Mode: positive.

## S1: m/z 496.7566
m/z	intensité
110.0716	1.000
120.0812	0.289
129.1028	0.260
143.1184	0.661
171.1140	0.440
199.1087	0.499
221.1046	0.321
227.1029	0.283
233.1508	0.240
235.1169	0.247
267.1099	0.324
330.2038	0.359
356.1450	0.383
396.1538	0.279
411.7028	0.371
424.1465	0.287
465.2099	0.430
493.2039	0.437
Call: No formula scored well. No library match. tR 3.6 min.

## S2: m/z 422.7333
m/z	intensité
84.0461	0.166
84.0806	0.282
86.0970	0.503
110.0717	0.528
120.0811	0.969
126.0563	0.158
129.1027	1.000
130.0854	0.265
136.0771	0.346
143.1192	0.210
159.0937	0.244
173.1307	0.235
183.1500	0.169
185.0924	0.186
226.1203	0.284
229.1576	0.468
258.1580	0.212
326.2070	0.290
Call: Fragments with one fitting formula: 136.0771 C8H10NO+, 86.0970 C5H12N+, 84.0806 C5H10N+. No formula scored well. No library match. tR 3.7 min.

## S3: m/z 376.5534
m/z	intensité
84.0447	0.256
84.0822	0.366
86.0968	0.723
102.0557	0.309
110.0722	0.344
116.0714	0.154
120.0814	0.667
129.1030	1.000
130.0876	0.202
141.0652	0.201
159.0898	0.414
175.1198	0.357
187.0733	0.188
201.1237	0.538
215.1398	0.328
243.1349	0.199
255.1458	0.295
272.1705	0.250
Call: Fragments with one fitting formula: 102.0557 C4H8NO2+, 86.0968 C5H12N+, 84.0822 C5H10N+. No formula scored well. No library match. tR 3.7 min.

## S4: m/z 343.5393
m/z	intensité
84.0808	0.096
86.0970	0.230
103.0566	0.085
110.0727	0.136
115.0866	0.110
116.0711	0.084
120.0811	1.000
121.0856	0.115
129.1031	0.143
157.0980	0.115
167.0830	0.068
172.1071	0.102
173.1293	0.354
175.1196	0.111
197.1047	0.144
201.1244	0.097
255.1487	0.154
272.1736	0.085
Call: Fragments with one fitting formula: 115.0866 C5H11N2O+, 86.0970 C5H12N+, 84.0808 C5H10N+. No formula scored well. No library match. tR 3.8 min.

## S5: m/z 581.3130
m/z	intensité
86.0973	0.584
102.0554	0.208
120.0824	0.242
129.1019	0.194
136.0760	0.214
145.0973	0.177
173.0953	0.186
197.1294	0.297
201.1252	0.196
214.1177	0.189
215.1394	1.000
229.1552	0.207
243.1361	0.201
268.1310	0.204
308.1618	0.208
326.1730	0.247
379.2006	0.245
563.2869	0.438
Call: Fragments with one fitting formula: 145.0973 C6H13N2O2+, 102.0554 C4H8NO2+, 86.0973 C5H12N+. No formula scored well. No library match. tR 3.8 min.

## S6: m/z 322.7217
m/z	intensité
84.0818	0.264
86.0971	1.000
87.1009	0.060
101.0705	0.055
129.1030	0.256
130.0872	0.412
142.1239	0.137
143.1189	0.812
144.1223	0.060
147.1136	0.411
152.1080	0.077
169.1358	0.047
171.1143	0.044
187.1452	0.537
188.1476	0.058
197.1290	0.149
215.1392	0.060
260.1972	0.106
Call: Fragments with one fitting formula: 101.0705 C4H9N2O+, 86.0971 C5H12N+, 84.0818 C5H10N+. No formula scored well. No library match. tR 3.9 min.

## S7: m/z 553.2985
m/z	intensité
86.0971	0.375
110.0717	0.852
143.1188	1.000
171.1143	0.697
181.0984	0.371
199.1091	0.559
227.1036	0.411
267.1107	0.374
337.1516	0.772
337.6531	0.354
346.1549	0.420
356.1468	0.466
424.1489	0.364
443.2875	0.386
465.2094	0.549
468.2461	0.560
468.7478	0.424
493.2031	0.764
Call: Fragments with one fitting formula: 86.0971 C5H12N+. No formula scored well. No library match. tR 3.9 min.

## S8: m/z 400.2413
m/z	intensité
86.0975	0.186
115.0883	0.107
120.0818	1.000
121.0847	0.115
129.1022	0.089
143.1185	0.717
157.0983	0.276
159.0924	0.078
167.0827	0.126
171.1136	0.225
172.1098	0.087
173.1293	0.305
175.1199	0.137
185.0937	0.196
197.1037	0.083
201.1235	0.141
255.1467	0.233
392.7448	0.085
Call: Fragments with one fitting formula: 159.0924 C10H11N2+, 115.0883 C5H11N2O+, 86.0975 C5H12N+. No formula scored well. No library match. tR 3.9 min.

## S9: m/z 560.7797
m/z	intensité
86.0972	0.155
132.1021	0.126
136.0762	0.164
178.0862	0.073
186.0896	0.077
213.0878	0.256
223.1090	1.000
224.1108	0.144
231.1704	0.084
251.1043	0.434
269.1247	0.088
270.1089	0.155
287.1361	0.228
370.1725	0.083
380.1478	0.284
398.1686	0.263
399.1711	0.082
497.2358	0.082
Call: Fragments with one fitting formula: 86.0972 C5H12N+. No formula scored well. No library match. tR 4.2 min.

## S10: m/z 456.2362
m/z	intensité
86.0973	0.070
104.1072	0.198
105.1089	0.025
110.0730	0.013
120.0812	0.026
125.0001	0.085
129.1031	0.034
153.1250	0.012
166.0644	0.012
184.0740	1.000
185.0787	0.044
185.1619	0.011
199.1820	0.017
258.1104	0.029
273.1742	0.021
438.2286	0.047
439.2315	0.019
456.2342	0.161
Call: Peaks explained: 184.0740 C5H15NO4P+, 125.0001 C2H6O4P+, 104.1072 C5H14NO+. Ion C19H39NO9P+, likely [M+H]+ of C19H38NO9P; structure open. (p = 0.89). tR 4.3 min.
Chance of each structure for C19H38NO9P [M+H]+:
  13% CCOC(=O)CCCCCCCC(=O)OCC(O)COP(=O)([O-])OCC[N+](C)(C)C (in silico)
  87% not listed

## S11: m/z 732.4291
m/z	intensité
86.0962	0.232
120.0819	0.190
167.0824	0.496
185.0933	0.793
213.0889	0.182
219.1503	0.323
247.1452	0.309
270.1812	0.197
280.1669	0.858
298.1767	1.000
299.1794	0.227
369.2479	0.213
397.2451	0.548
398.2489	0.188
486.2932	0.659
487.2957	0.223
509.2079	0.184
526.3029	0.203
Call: Fragments: 298.1767 C14H24N3O4+, 280.1669 C14H22N3O3+, 185.0933 C8H13N2O3+. Best ion formula, uncertain: C36H58N7O9+. (p = 0.69). tR 4.4 min.

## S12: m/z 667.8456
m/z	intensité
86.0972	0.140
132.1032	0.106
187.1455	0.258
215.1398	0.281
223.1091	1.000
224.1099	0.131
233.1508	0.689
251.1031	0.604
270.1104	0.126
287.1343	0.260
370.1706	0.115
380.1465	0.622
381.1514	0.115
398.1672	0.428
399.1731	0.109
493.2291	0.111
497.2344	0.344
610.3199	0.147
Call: Fragments with one fitting formula: 132.1032 C6H14NO2+, 86.0972 C5H12N+. No formula scored well. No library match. tR 4.4 min.

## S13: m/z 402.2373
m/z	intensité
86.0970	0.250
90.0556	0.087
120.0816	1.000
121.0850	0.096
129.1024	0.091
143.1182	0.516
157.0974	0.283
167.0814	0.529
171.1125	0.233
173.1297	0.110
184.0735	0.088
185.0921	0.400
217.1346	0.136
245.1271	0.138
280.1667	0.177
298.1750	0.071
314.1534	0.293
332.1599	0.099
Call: Fragments with one fitting formula: 90.0556 C3H8NO2+, 86.0970 C5H12N+. No formula scored well. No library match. tR 4.4 min.

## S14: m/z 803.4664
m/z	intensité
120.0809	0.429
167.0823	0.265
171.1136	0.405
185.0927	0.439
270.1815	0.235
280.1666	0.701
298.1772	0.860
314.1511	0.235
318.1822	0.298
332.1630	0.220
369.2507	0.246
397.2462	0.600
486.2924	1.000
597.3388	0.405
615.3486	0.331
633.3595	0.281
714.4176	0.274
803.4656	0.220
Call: No formula scored well. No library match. tR 4.4 min.

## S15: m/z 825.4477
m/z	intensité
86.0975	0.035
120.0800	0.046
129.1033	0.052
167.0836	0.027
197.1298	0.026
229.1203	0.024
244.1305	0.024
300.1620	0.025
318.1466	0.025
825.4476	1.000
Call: Main product ions: 197.1298 C10H17N2O2+, 167.0836 C8H11N2O2+, 86.0975 C5H12N+. Tentatively Davunetide, CCC(C)C(NC(=O)C(CO)NC(=O)C(NC(=O)C1CCCN1C(=O)C(C)NC(=O)C(N)CC(N)=O)C(C)C)C(=O)N1CCCC1C(=O)NC(CCC(N)=O)C(=O)O or a related isomer (C36H60N10O12, [M+H]+). (p = 0.53). tR 4.4 min.
Chance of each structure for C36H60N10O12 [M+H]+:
  48% Davunetide, CCC(C)C(NC(=O)C(CO)NC(=O)C(NC(=O)C1CCCN1C(=O)C(C)NC(=O)C(N)CC(N)=O)C(C)C)C(=O)N1CCCC1C(=O)NC(CCC(N)=O)C(=O)O
  52% not listed

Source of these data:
Source: Kyphosus
Acquired on: maXis
This injection: material: gut digesta; gut section: pyloric caeca; method: polar C18, ESI positive, DDA, maXis HD; extract: 50% MeOH/H2O
Project: Fishgut Samples from Kona June 2019
